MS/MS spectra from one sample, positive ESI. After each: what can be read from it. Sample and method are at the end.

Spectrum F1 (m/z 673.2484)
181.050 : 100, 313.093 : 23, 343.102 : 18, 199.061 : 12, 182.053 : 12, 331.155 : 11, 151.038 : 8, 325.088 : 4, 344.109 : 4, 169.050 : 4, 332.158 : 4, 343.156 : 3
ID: Best ion formula, uncertain: C34H41O14+. Observed at 3.5 min.
Annotated peaks: 343.102 = C15H19O9+ | 331.155 = C19H23O5+ | 313.093 = C14H17O8+ | 199.061 = C9H11O5+ | 181.050 = C9H9O4+ | 169.050 = C8H9O4+ | 151.038 = C8H7O3+

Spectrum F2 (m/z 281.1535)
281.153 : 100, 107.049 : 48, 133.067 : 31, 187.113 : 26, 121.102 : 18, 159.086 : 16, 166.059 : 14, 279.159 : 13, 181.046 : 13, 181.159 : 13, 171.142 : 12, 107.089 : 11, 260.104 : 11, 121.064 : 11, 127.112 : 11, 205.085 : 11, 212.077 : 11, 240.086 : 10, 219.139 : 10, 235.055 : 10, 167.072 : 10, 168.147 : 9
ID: Best ion formula, uncertain: C19H21O2+. Observed at 3.5 min.

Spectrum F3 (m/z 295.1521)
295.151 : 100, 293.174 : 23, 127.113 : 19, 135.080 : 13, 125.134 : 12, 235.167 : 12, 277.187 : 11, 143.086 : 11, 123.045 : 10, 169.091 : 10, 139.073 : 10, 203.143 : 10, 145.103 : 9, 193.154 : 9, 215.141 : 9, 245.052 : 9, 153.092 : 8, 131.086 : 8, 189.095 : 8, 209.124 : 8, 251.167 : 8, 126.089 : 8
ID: Fragments with one fitting formula: 143.086 C11H11+, 131.086 C10H11+, 127.113 C8H15O+. No formula scored well. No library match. Observed at 3.5 min.

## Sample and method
Instrument: maXis
Run type: blank
Title: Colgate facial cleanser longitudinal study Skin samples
